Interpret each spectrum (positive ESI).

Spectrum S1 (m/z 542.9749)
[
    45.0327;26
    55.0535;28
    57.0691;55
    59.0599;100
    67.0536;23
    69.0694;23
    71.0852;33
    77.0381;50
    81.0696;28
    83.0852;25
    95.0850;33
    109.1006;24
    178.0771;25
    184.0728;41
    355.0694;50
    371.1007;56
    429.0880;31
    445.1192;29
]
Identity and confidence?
By mass alone: 83.0852 C6H11+, 81.0696 C6H9+, 71.0852 C5H11+. Eluted at 1068 s.

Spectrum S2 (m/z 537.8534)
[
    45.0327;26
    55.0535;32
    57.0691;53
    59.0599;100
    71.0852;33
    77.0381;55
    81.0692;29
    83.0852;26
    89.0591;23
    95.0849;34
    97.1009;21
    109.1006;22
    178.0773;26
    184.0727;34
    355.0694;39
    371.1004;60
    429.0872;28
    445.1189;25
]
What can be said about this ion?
By mass alone: 97.1009 C7H13+, 83.0852 C6H11+, 71.0852 C5H11+. Eluted at 1085 s.

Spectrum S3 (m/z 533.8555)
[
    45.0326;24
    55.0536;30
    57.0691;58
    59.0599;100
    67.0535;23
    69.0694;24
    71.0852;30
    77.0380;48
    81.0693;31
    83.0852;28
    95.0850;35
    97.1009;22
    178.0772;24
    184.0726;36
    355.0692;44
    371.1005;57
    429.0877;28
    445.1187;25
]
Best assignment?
By mass alone: 97.1009 C7H13+, 83.0852 C6H11+, 71.0852 C5H11+. Eluted at 1063 s.

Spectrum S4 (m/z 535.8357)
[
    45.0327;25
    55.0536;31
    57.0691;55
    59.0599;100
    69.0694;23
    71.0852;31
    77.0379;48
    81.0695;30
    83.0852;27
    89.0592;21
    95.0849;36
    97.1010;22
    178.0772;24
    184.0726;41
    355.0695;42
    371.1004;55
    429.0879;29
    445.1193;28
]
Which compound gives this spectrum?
By mass alone: 97.1010 C7H13+, 83.0852 C6H11+, 81.0695 C6H9+, 71.0852 C5H11+. Eluted at 1062 s.

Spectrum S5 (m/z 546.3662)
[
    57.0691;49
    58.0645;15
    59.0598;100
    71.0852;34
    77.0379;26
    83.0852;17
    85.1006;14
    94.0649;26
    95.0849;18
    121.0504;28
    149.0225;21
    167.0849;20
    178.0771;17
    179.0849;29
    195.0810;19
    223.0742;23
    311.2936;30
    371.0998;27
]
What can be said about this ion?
Ion formula probably C25H56NO9S+. The call may need more than this one scan. Eluted at 1071 s.

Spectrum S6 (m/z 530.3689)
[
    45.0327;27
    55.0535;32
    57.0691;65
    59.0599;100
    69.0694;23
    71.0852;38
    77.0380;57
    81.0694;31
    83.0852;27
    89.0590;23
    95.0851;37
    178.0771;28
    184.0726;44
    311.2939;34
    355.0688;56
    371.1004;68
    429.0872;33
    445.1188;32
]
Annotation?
By mass alone: 83.0852 C6H11+, 71.0852 C5H11+. Eluted at 1073 s.

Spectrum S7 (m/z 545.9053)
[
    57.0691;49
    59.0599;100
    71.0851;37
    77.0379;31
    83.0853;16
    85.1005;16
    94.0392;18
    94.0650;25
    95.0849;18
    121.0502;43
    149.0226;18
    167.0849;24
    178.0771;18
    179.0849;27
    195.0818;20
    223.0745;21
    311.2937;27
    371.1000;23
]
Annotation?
By mass alone: 94.0650 C6H8N+, 83.0853 C6H11+, 71.0851 C5H11+. Eluted at 1070 s.

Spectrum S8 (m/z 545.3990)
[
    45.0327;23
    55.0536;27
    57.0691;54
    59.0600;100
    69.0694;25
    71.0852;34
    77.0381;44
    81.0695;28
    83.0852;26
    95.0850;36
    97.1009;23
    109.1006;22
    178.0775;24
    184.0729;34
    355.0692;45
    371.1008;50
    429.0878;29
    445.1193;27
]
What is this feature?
By mass alone: 97.1009 C7H13+, 83.0852 C6H11+, 81.0695 C6H9+, 71.0852 C5H11+, 59.0600 C2H7N2+. Eluted at 1064 s.

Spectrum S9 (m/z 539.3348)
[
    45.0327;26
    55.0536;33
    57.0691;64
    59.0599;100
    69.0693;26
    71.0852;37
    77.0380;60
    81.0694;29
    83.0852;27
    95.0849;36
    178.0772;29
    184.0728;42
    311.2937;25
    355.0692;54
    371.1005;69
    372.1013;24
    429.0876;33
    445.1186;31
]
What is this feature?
By mass alone: 83.0852 C6H11+, 71.0852 C5H11+. Eluted at 1077 s.

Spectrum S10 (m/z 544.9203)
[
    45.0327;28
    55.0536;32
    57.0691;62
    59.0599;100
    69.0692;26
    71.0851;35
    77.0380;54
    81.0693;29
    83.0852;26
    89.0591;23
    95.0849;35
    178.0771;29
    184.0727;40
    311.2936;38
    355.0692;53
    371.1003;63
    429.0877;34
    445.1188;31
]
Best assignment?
By mass alone: 83.0852 C6H11+. Eluted at 1074 s.

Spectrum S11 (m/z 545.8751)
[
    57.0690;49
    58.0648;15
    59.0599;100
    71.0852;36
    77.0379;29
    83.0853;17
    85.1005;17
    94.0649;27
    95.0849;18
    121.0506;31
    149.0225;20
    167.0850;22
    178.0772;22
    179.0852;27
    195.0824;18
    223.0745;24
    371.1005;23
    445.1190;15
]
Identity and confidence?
By mass alone: 94.0649 C6H8N+, 83.0853 C6H11+, 71.0852 C5H11+, 58.0648 C3H8N+. Eluted at 1081 s.

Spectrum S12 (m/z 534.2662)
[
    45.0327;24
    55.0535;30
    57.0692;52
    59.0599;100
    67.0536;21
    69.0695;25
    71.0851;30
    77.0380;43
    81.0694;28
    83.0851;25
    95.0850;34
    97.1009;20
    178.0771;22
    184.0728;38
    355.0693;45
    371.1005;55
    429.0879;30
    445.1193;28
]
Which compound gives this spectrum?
By mass alone: 97.1009 C7H13+, 71.0851 C5H11+, 69.0695 C5H9+. Eluted at 1066 s.

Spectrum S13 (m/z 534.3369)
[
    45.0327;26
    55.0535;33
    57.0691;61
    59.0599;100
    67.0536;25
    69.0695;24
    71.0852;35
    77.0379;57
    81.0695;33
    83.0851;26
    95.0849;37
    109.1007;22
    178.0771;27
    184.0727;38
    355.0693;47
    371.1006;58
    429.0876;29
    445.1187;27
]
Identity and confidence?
By mass alone: 81.0695 C6H9+, 71.0852 C5H11+, 69.0695 C5H9+. Eluted at 1083 s.

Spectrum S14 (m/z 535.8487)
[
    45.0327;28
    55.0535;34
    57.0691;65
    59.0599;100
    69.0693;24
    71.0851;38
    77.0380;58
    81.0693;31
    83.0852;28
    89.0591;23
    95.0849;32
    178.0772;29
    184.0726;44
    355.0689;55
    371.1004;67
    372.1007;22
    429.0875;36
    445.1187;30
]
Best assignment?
By mass alone: 83.0852 C6H11+. Eluted at 1070 s.

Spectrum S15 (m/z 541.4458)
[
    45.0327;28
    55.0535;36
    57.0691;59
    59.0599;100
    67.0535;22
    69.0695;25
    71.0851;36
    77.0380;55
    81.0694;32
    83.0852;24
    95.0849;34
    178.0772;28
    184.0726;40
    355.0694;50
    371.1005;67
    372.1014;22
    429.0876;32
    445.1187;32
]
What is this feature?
By mass alone: 83.0852 C6H11+, 71.0851 C5H11+, 69.0695 C5H9+. Eluted at 1080 s.

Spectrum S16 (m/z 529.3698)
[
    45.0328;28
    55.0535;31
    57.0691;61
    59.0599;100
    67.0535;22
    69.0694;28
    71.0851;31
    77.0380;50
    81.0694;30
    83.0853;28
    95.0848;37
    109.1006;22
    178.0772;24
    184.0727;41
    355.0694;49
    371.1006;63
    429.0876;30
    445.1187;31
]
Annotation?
By mass alone: 83.0853 C6H11+. Eluted at 1067 s.

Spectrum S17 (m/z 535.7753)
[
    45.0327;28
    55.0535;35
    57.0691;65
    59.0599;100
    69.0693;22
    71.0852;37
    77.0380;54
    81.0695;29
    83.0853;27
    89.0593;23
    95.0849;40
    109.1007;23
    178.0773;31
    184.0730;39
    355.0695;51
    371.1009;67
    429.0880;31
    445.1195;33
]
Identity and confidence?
By mass alone: 89.0593 C4H9O2+, 83.0853 C6H11+, 81.0695 C6H9+, 71.0852 C5H11+. Possible markers: 89.0593 (polyethylene glycol unit). Eluted at 1081 s.

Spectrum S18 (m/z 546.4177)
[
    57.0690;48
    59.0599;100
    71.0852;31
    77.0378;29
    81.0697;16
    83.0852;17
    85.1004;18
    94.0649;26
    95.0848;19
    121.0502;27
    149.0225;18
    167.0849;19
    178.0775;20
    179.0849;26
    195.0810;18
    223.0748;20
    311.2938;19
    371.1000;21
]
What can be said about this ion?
By mass alone: 94.0649 C6H8N+, 83.0852 C6H11+, 81.0697 C6H9+, 71.0852 C5H11+. Eluted at 1069 s.

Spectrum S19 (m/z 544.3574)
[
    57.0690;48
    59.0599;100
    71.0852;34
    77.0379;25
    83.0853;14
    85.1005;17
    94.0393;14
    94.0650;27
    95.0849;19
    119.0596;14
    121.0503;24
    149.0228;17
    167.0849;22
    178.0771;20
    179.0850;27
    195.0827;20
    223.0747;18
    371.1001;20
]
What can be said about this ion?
By mass alone: 94.0650 C6H8N+, 83.0853 C6H11+, 71.0852 C5H11+. Eluted at 1084 s.

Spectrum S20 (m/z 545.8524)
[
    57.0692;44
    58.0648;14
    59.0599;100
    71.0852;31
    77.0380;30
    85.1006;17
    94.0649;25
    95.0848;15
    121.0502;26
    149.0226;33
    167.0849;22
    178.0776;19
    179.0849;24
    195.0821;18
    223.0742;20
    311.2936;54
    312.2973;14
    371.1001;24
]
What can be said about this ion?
By mass alone: 94.0649 C6H8N+, 71.0852 C5H11+, 58.0648 C3H8N+. Eluted at 1075 s.

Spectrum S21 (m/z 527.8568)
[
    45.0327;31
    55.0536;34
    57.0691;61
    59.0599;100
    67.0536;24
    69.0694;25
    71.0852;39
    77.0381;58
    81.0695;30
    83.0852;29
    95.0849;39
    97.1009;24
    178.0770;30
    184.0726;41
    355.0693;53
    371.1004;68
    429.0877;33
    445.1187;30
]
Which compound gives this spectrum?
By mass alone: 97.1009 C7H13+, 83.0852 C6H11+, 81.0695 C6H9+, 71.0852 C5H11+. Eluted at 1080 s.

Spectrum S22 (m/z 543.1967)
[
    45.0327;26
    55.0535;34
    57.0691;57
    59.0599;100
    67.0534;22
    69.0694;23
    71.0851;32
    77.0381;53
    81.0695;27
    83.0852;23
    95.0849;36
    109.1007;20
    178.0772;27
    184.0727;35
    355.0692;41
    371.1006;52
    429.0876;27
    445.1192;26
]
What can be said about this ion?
By mass alone: 83.0852 C6H11+, 71.0851 C5H11+. Eluted at 1084 s.

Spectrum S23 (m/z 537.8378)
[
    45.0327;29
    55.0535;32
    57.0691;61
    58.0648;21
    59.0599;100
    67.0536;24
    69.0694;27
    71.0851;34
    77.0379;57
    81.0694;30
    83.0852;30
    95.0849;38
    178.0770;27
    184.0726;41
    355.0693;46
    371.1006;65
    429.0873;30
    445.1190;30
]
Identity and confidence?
By mass alone: 83.0852 C6H11+, 71.0851 C5H11+, 58.0648 C3H8N+. Eluted at 1083 s.

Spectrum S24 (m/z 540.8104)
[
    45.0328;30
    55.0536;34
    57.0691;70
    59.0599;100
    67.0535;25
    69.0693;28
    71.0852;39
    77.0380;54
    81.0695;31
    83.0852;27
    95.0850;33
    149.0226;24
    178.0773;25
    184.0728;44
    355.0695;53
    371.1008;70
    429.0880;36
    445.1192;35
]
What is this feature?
By mass alone: 83.0852 C6H11+, 81.0695 C6H9+, 71.0852 C5H11+. Eluted at 1077 s.

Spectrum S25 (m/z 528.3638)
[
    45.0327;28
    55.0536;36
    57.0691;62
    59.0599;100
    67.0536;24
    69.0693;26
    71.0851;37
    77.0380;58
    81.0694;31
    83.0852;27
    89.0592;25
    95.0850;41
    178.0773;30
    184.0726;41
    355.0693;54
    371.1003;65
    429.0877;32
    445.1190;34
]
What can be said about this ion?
By mass alone: 83.0852 C6H11+, 71.0851 C5H11+, 59.0599 C2H7N2+. Eluted at 1079 s.

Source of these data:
Source given for the study: Water
Preparation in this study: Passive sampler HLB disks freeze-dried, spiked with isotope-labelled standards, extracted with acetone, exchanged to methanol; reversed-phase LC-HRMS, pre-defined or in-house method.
Material: drinking water passive sampler extract
Method: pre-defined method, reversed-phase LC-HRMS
